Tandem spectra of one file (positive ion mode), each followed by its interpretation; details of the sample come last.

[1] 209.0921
strong (>30%): 209.0921 [C10H13N2O3+ precursor] 70.0656 [C4H8N+ loss of C6H5NO3] 125.0434 124.0401 [C6H6NO2+ loss of C4H7NO] 181.0983 [C9H13N2O2+ loss of CO] 109.0766 [C6H9N2+ loss of C4H4O3] 94.0657 [C6H8N+ loss of C4H5NO3]
medium (5-30%): 192.0668 [C10H10NO3+ loss of NH3] 163.0954 191.0920 114.0920 84.0449 [C4H6NO+ loss of C6H7NO2] 123.0923 [C7H11N2+ loss of C3H2O3] 137.1083 [C8H13N2+ loss of C2O3] 136.0767 [C8H10NO+ loss of C2H3NO2] 146.0610 [C9H8NO+ loss of CH5NO2] 191.0806 163.0871 [C9H11N2O+ loss of CH2O2] 72.0448 [C3H6NO+ loss of C7H7NO2] 150.0560 [C8H8NO2+ loss of C2H5NO] 81.0339 [C5H5O+ loss of C5H8N2O2] 123.0640
-> Likely formula C10H12N2O3 ([M+H]+, ion C10H13N2O3+). A better scan would help confirm this. (p = 0.71). CE 30.

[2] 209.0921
strong (>30%): 209.0922 [C10H13N2O3+ precursor] 70.0655 [C4H8N+ loss of C6H5NO3] 109.0767 [C6H9N2+ loss of C4H4O3] 123.0924 [C7H11N2+ loss of C3H2O3] 181.0982 [C9H13N2O2+ loss of CO] 125.0433
medium (5-30%): 124.0401 [C6H6NO2+ loss of C4H7NO] 87.0446 [C4H7O2+ loss of C6H6N2O] 191.0808 191.0923 114.0920 72.0448 [C3H6NO+ loss of C7H7NO2] 94.0658 [C6H8N+ loss of C4H5NO3] 192.0667 [C10H10NO3+ loss of NH3] 84.0448 [C4H6NO+ loss of C6H7NO2] 81.0339 [C5H5O+ loss of C5H8N2O2] 101.0604 [C5H9O2+ loss of C5H4N2O] 163.0872 [C9H11N2O+ loss of CH2O2] 137.1082 [C8H13N2+ loss of C2O3] 123.0640 136.0766 [C8H10NO+ loss of C2H3NO2] 146.0609 [C9H8NO+ loss of CH5NO2]
-> Likely formula C10H12N2O3 ([M+H]+, ion C10H13N2O3+). (p = 0.75). CE 30.

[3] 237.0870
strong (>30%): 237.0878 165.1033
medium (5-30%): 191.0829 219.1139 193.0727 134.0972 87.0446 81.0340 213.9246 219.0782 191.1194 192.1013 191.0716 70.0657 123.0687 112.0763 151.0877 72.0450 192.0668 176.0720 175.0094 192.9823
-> Neutral losses: CH3NO to 192.0668, CH2O2 to 191.0829, C3H2O3 to 151.0877. Fragments with one fitting formula: 165.1033 C9H13N2O+, 151.0877 C8H11N2O+, 134.0972 C9H12N+, 112.0763 C6H10NO+, 87.0446 C4H7O2+, 81.0340 C5H5O+, 72.0450 C3H6NO+, 70.0657 C4H8N+. CE 30.

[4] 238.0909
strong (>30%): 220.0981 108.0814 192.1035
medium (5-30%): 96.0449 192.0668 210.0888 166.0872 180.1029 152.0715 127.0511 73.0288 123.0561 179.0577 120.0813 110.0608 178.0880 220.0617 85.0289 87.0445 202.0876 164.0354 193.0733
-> Fragments with one fitting formula: 166.0872 C9H12NO2+, 152.0715 C8H10NO2+, 127.0511 C5H7N2O2+, 120.0813 C8H10N+, 110.0608 C6H8NO+, 108.0814 C7H10N+, 96.0449 C5H6NO+, 87.0445 C4H7O2+, 85.0289 C4H5O2+, 73.0288 C3H5O2+. CE 30.

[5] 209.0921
strong (>30%): 70.0656 [C4H8N+ loss of C6H5NO3] 125.0434 209.0924 [C10H13N2O3+ precursor] 124.0401 [C6H6NO2+ loss of C4H7NO] 181.0983 [C9H13N2O2+ loss of CO]
medium (5-30%): 84.0449 [C4H6NO+ loss of C6H7NO2] 191.0917 109.0767 [C6H9N2+ loss of C4H4O3] 163.0954 94.0657 [C6H8N+ loss of C4H5NO3] 137.1083 [C8H13N2+ loss of C2O3] 192.0668 [C10H10NO3+ loss of NH3] 114.0920 146.0609 [C9H8NO+ loss of CH5NO2] 72.0449 [C3H6NO+ loss of C7H7NO2] 163.0873 [C9H11N2O+ loss of CH2O2] 136.0766 [C8H10NO+ loss of C2H3NO2] 191.0819 [C10H11N2O2+ loss of H2O] 123.0925 [C7H11N2+ loss of C3H2O3] 150.0560 [C8H8NO2+ loss of C2H5NO] 164.0718 [C9H10NO2+ loss of CH3NO] 174.0562 [C10H8NO2+ loss of H2O + NH3]
-> Ion formula probably C10H13N2O3+. A better scan would help confirm this. (p = 0.88). CE 30.

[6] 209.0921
strong (>30%): 70.0656 [C4H8N+ loss of C6H5NO3] 209.0922 [C10H13N2O3+ precursor] 125.0434 124.0400 [C6H6NO2+ loss of C4H7NO] 181.0984 [C9H13N2O2+ loss of CO] 94.0657 [C6H8N+ loss of C4H5NO3] 109.0767 [C6H9N2+ loss of C4H4O3]
medium (5-30%): 192.0665 [C10H10NO3+ loss of NH3] 84.0449 [C4H6NO+ loss of C6H7NO2] 163.0954 191.0919 137.1082 [C8H13N2+ loss of C2O3] 114.0921 136.0766 [C8H10NO+ loss of C2H3NO2] 72.0448 [C3H6NO+ loss of C7H7NO2] 123.0924 [C7H11N2+ loss of C3H2O3] 191.0804 146.0611 [C9H8NO+ loss of CH5NO2] 164.0712 [C9H10NO2+ loss of CH3NO] 163.0871 [C9H11N2O+ loss of CH2O2] 123.0640 150.0560 [C8H8NO2+ loss of C2H5NO]
-> Likely formula C10H12N2O3 ([M+H]+, ion C10H13N2O3+). A better scan would help confirm this. (p = 0.72). CE 30.

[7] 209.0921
strong (>30%): 70.0655 [C4H8N+ loss of C6H5NO3] 125.0433 124.0400 [C6H6NO2+ loss of C4H7NO] 181.0981 [C9H13N2O2+ loss of CO]
medium (5-30%): 84.0449 [C4H6NO+ loss of C6H7NO2] 163.0953 109.0766 [C6H9N2+ loss of C4H4O3] 191.0916 137.1081 [C8H13N2+ loss of C2O3] 114.0919 94.0657 [C6H8N+ loss of C4H5NO3] 192.0669 [C10H10NO3+ loss of NH3] 123.0922 [C7H11N2+ loss of C3H2O3] 146.0610 [C9H8NO+ loss of CH5NO2] 72.0448 [C3H6NO+ loss of C7H7NO2] 123.0639 86.0605 [C4H8NO+ loss of C6H5NO2] 136.0767 [C8H10NO+ loss of C2H3NO2] 101.0604 [C5H9O2+ loss of C5H4N2O] 163.0872 [C9H11N2O+ loss of CH2O2] 163.0767 191.1184
-> Ion formula probably C10H13N2O3+. A better scan would help confirm this. (p = 0.88). CE 30.

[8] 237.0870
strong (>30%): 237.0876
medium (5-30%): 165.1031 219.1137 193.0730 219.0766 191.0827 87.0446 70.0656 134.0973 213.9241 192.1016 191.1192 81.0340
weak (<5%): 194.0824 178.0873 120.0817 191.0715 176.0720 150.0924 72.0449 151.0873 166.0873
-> Neutral losses: H2O to 219.0766, HNCO to 194.0824, CH2O2 to 191.0827, C3H2O3 to 151.0873. Fragments with one fitting formula: 166.0873 C9H12NO2+, 165.1031 C9H13N2O+, 151.0873 C8H11N2O+, 150.0924 C9H12NO+, 134.0973 C9H12N+, 120.0817 C8H10N+, 87.0446 C4H7O2+, 81.0340 C5H5O+, 72.0449 C3H6NO+, 70.0656 C4H8N+. CE 30.

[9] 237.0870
strong (>30%): 237.0879 [C11H13N2O4+ precursor] 165.1033 [C9H13N2O+ loss of C2O3]
medium (5-30%): 193.0732 191.0822 [C10H11N2O2+ loss of CH2O2] 219.1137 87.0447 [C4H7O2+ loss of C7H6N2O2] 134.0970 [C9H12N+ loss of C2HNO4] 213.9242 192.1012 123.0687 [C7H9NO+•] 81.0341 [C5H5O+ loss of C6H8N2O3] 219.0777 [C11H11N2O3+ loss of H2O] 178.0878 [C10H12NO2+ loss of CHNO2] 70.0656 [C4H8N+ loss of C7H5NO4] 191.1192 209.0939 [C10H13N2O3+ loss of CO] 192.0666 [C10H10NO3+ loss of CH3NO] 220.0983 111.0449 [C6H7O2+ loss of C5H6N2O2] 176.0720 [C10H10NO2+ loss of CH3NO2]
weak (<5%): 193.1348 112.0762 [C6H10NO+ loss of C5H3NO3]
-> Ion formula probably C11H13N2O4+. This spectrum alone may not be enough to confirm it. (p = 0.58). CE 30.

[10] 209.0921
strong (>30%): 70.0655 [C4H8N+ loss of C6H5NO3] 125.0433 209.0923 [C10H13N2O3+ precursor] 124.0400 [C6H6NO2+ loss of C4H7NO] 181.0983 [C9H13N2O2+ loss of CO]
medium (5-30%): 84.0449 [C4H6NO+ loss of C6H7NO2] 163.0955 94.0656 [C6H8N+ loss of C4H5NO3] 192.0667 [C10H10NO3+ loss of NH3] 191.0921 109.0766 [C6H9N2+ loss of C4H4O3] 137.1081 [C8H13N2+ loss of C2O3] 114.0920 136.0765 [C8H10NO+ loss of C2H3NO2] 191.0804 123.0924 [C7H11N2+ loss of C3H2O3] 72.0449 [C3H6NO+ loss of C7H7NO2] 146.0608 [C9H8NO+ loss of CH5NO2] 163.0872 [C9H11N2O+ loss of CH2O2] 86.0605 [C4H8NO+ loss of C6H5NO2] 101.0603 [C5H9O2+ loss of C5H4N2O] 191.1187
-> Likely formula C10H12N2O3 ([M+H]+, ion C10H13N2O3+). A better scan would help confirm this. (p = 0.71). CE 30.

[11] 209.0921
strong (>30%): 209.0921 [C10H13N2O3+ precursor] 70.0655 [C4H8N+ loss of C6H5NO3] 125.0434 124.0400 [C6H6NO2+ loss of C4H7NO] 181.0982 [C9H13N2O2+ loss of CO] 94.0657 [C6H8N+ loss of C4H5NO3] 109.0766 [C6H9N2+ loss of C4H4O3]
medium (5-30%): 84.0449 [C4H6NO+ loss of C6H7NO2] 163.0954 192.0666 [C10H10NO3+ loss of NH3] 114.0920 137.1082 [C8H13N2+ loss of C2O3] 191.0923 72.0448 [C3H6NO+ loss of C7H7NO2] 123.0923 [C7H11N2+ loss of C3H2O3] 191.0820 [C10H11N2O2+ loss of H2O] 146.0609 [C9H8NO+ loss of CH5NO2] 136.0766 [C8H10NO+ loss of C2H3NO2] 163.0871 [C9H11N2O+ loss of CH2O2] 101.0603 [C5H9O2+ loss of C5H4N2O] 81.0341 [C5H5O+ loss of C5H8N2O2] 163.0765
-> Likely formula C10H12N2O3 ([M+H]+, ion C10H13N2O3+). A better scan would help confirm this. (p = 0.71). CE 30.

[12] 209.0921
strong (>30%): 70.0656 [C4H8N+ loss of C6H5NO3] 209.0924 [C10H13N2O3+ precursor] 125.0434 124.0401 [C6H6NO2+ loss of C4H7NO] 181.0984 [C9H13N2O2+ loss of CO]
medium (5-30%): 109.0766 [C6H9N2+ loss of C4H4O3] 94.0657 [C6H8N+ loss of C4H5NO3] 84.0449 [C4H6NO+ loss of C6H7NO2] 163.0954 192.0667 [C10H10NO3+ loss of NH3] 191.0906 114.0920 137.1082 [C8H13N2+ loss of C2O3] 191.0821 [C10H11N2O2+ loss of H2O] 72.0449 [C3H6NO+ loss of C7H7NO2] 136.0767 [C8H10NO+ loss of C2H3NO2] 123.0925 [C7H11N2+ loss of C3H2O3] 146.0607 [C9H8NO+ loss of CH5NO2] 96.0449 [C5H6NO+ loss of C5H7NO2] 163.0872 [C9H11N2O+ loss of CH2O2] 150.0554 [C8H8NO2+ loss of C2H5NO] 174.0562 [C10H8NO2+ loss of H2O + NH3]
-> Likely formula C10H12N2O3 ([M+H]+, ion C10H13N2O3+). A better scan would help confirm this. (p = 0.71). CE 30.

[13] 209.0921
strong (>30%): 209.0923 [C10H13N2O3+ precursor] 70.0656 [C4H8N+ loss of C6H5NO3] 181.0982 [C9H13N2O2+ loss of CO] 125.0433
medium (5-30%): 109.0767 [C6H9N2+ loss of C4H4O3] 124.0400 [C6H6NO2+ loss of C4H7NO] 123.0925 [C7H11N2+ loss of C3H2O3] 87.0446 [C4H7O2+ loss of C6H6N2O] 84.0449 [C4H6NO+ loss of C6H7NO2] 114.0919 191.0922 72.0448 [C3H6NO+ loss of C7H7NO2] 192.0666 [C10H10NO3+ loss of NH3] 94.0657 [C6H8N+ loss of C4H5NO3] 191.0806 163.0872 [C9H11N2O+ loss of CH2O2] 123.0641 163.0955 137.1080 [C8H13N2+ loss of C2O3] 191.1188 146.0609 [C9H8NO+ loss of CH5NO2] 101.0602 [C5H9O2+ loss of C5H4N2O]
-> Likely formula C10H12N2O3 ([M+H]+, ion C10H13N2O3+). A better scan would help confirm this. (p = 0.73). CE 30.

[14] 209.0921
strong (>30%): 209.0922 [C10H13N2O3+ precursor] 70.0656 [C4H8N+ loss of C6H5NO3] 125.0433 124.0400 [C6H6NO2+ loss of C4H7NO] 181.0982 [C9H13N2O2+ loss of CO] 109.0767 [C6H9N2+ loss of C4H4O3] 94.0657 [C6H8N+ loss of C4H5NO3]
medium (5-30%): 191.0918 192.0668 [C10H10NO3+ loss of NH3] 114.0920 84.0449 [C4H6NO+ loss of C6H7NO2] 163.0954 137.1081 [C8H13N2+ loss of C2O3] 146.0610 [C9H8NO+ loss of CH5NO2] 72.0448 [C3H6NO+ loss of C7H7NO2] 123.0925 [C7H11N2+ loss of C3H2O3] 191.0820 [C10H11N2O2+ loss of H2O] 136.0766 [C8H10NO+ loss of C2H3NO2] 123.0641 191.1186 150.0561 [C8H8NO2+ loss of C2H5NO] 174.0564 [C10H8NO2+ loss of H2O + NH3]
-> Ion formula probably C10H13N2O3+. A better scan would help confirm this. (p = 0.90). CE 30.

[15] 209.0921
strong (>30%): 209.0921 [C10H13N2O3+ precursor] 70.0655 [C4H8N+ loss of C6H5NO3] 125.0433 124.0400 [C6H6NO2+ loss of C4H7NO] 181.0983 [C9H13N2O2+ loss of CO] 109.0766 [C6H9N2+ loss of C4H4O3]
medium (5-30%): 94.0656 [C6H8N+ loss of C4H5NO3] 191.0920 192.0666 [C10H10NO3+ loss of NH3] 123.0924 [C7H11N2+ loss of C3H2O3] 114.0921 191.0804 163.0953 72.0448 [C3H6NO+ loss of C7H7NO2] 84.0449 [C4H6NO+ loss of C6H7NO2] 163.0871 [C9H11N2O+ loss of CH2O2] 136.0767 [C8H10NO+ loss of C2H3NO2] 137.1081 [C8H13N2+ loss of C2O3] 146.0612 [C9H8NO+ loss of CH5NO2] 191.1185 123.0641 81.0341 [C5H5O+ loss of C5H8N2O2]
-> Likely formula C10H12N2O3 ([M+H]+, ion C10H13N2O3+). A better scan would help confirm this. (p = 0.72). CE 30.

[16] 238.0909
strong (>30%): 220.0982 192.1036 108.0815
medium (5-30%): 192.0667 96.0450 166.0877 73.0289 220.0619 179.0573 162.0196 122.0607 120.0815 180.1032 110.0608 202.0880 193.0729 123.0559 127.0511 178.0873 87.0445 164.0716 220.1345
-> Fragments with one fitting formula: 166.0877 C9H12NO2+, 127.0511 C5H7N2O2+, 122.0607 C7H8NO+, 120.0815 C8H10N+, 110.0608 C6H8NO+, 108.0815 C7H10N+, 96.0450 C5H6NO+, 87.0445 C4H7O2+, 73.0289 C3H5O2+. CE 30.

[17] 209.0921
strong (>30%): 70.0656 [C4H8N+ loss of C6H5NO3] 209.0923 [C10H13N2O3+ precursor] 125.0434 124.0401 [C6H6NO2+ loss of C4H7NO] 181.0982 [C9H13N2O2+ loss of CO] 94.0657 [C6H8N+ loss of C4H5NO3]
medium (5-30%): 109.0767 [C6H9N2+ loss of C4H4O3] 84.0449 [C4H6NO+ loss of C6H7NO2] 163.0955 192.0668 [C10H10NO3+ loss of NH3] 191.0921 137.1082 [C8H13N2+ loss of C2O3] 114.0921 146.0609 [C9H8NO+ loss of CH5NO2] 123.0926 [C7H11N2+ loss of C3H2O3] 72.0449 [C3H6NO+ loss of C7H7NO2] 136.0767 [C8H10NO+ loss of C2H3NO2] 191.0821 [C10H11N2O2+ loss of H2O] 163.0872 [C9H11N2O+ loss of CH2O2] 101.0603 [C5H9O2+ loss of C5H4N2O] 150.0564 [C8H8NO2+ loss of C2H5NO] 191.1189
-> Likely formula C10H12N2O3 ([M+H]+, ion C10H13N2O3+). A better scan would help confirm this. (p = 0.70). CE 30.

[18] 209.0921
strong (>30%): 70.0656 [C4H8N+ loss of C6H5NO3] 125.0434 124.0400 [C6H6NO2+ loss of C4H7NO] 181.0983 [C9H13N2O2+ loss of CO] 209.0921 [C10H13N2O3+ precursor]
medium (5-30%): 84.0449 [C4H6NO+ loss of C6H7NO2] 163.0953 137.1082 [C8H13N2+ loss of C2O3] 109.0766 [C6H9N2+ loss of C4H4O3] 191.0918 94.0656 [C6H8N+ loss of C4H5NO3] 114.0920 192.0667 [C10H10NO3+ loss of NH3] 123.0924 [C7H11N2+ loss of C3H2O3] 72.0448 [C3H6NO+ loss of C7H7NO2] 146.0609 [C9H8NO+ loss of CH5NO2] 123.0640 191.0819 [C10H11N2O2+ loss of H2O] 136.0770 [C8H10NO+ loss of C2H3NO2] 96.0449 [C5H6NO+ loss of C5H7NO2] 86.0605 [C4H8NO+ loss of C6H5NO2] 101.0601 [C5H9O2+ loss of C5H4N2O]
-> Ion formula probably C10H13N2O3+. A better scan would help confirm this. (p = 0.88). CE 30.

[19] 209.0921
strong (>30%): 70.0655 [C4H8N+ loss of C6H5NO3] 125.0434 124.0400 [C6H6NO2+ loss of C4H7NO] 181.0983 [C9H13N2O2+ loss of CO]
medium (5-30%): 84.0449 [C4H6NO+ loss of C6H7NO2] 109.0766 [C6H9N2+ loss of C4H4O3] 163.0953 94.0657 [C6H8N+ loss of C4H5NO3] 137.1081 [C8H13N2+ loss of C2O3] 191.0919 114.0920 192.0667 [C10H10NO3+ loss of NH3] 72.0449 [C3H6NO+ loss of C7H7NO2] 136.0766 [C8H10NO+ loss of C2H3NO2] 191.0820 [C10H11N2O2+ loss of H2O] 146.0610 [C9H8NO+ loss of CH5NO2] 123.0642 123.0924 [C7H11N2+ loss of C3H2O3] 86.0605 [C4H8NO+ loss of C6H5NO2] 191.1186 163.0871 [C9H11N2O+ loss of CH2O2] 98.0606 [C5H8NO+ loss of C5H5NO2]
-> Ion formula probably C10H13N2O3+. A better scan would help confirm this. (p = 0.88). CE 30.

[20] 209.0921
strong (>30%): 209.0922 [C10H13N2O3+ precursor] 70.0656 [C4H8N+ loss of C6H5NO3] 125.0434 124.0401 [C6H6NO2+ loss of C4H7NO] 181.0983 [C9H13N2O2+ loss of CO] 109.0767 [C6H9N2+ loss of C4H4O3]
medium (5-30%): 94.0657 [C6H8N+ loss of C4H5NO3] 123.0924 [C7H11N2+ loss of C3H2O3] 192.0671 [C10H10NO3+ loss of NH3] 163.0954 114.0920 72.0448 [C3H6NO+ loss of C7H7NO2] 191.0804 84.0449 [C4H6NO+ loss of C6H7NO2] 136.0765 [C8H10NO+ loss of C2H3NO2] 146.0609 [C9H8NO+ loss of CH5NO2] 191.0925 137.1083 [C8H13N2+ loss of C2O3] 87.0447 [C4H7O2+ loss of C6H6N2O] 81.0340 [C5H5O+ loss of C5H8N2O2] 163.0766 163.0871 [C9H11N2O+ loss of CH2O2]
-> Likely formula C10H12N2O3 ([M+H]+, ion C10H13N2O3+). (p = 0.70). CE 30.

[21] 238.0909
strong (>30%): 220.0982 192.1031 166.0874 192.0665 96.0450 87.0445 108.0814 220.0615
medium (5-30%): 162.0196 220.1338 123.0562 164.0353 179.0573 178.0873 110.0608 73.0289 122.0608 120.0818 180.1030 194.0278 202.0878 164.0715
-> Fragments with one fitting formula: 166.0874 C9H12NO2+, 122.0608 C7H8NO+, 120.0818 C8H10N+, 110.0608 C6H8NO+, 108.0814 C7H10N+, 96.0450 C5H6NO+, 87.0445 C4H7O2+, 73.0289 C3H5O2+. CE 30.

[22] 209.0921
strong (>30%): 209.0924 [C10H13N2O3+ precursor] 70.0656 [C4H8N+ loss of C6H5NO3] 124.0401 [C6H6NO2+ loss of C4H7NO] 181.0982 [C9H13N2O2+ loss of CO] 109.0767 [C6H9N2+ loss of C4H4O3] 125.0434
medium (5-30%): 123.0925 [C7H11N2+ loss of C3H2O3] 94.0657 [C6H8N+ loss of C4H5NO3] 114.0920 84.0448 [C4H6NO+ loss of C6H7NO2] 192.0669 [C10H10NO3+ loss of NH3] 191.0808 163.0872 [C9H11N2O+ loss of CH2O2] 163.0956 72.0448 [C3H6NO+ loss of C7H7NO2] 136.0765 [C8H10NO+ loss of C2H3NO2] 191.0925 81.0340 [C5H5O+ loss of C5H8N2O2] 191.1185 146.0612 [C9H8NO+ loss of CH5NO2] 101.0602 [C5H9O2+ loss of C5H4N2O] 87.0446 [C4H7O2+ loss of C6H6N2O]
-> [M+H]+ of C10H12N2O3; a weak lead is Kynurenine, Nc1ccccc1C(=O)CC(N)C(=O)O or something close to it. (p = 0.56). CE 30.
Candidates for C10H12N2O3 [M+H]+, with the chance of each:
  0.18 Kynurenine, Nc1ccccc1C(=O)CC(N)C(=O)O
  0.82 not listed

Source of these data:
Acquired on: Thermo Orbitrap Exploris 480
Clinical group: ME/CFS patient
Material: feces
Extract: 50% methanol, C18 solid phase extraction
Sample metadata: sample source: Fecal sample; chromatography: Reversed phase; CORTECS UPLC T3 (50 x 2.1mm, 1.6um); condition: MECFS
Project: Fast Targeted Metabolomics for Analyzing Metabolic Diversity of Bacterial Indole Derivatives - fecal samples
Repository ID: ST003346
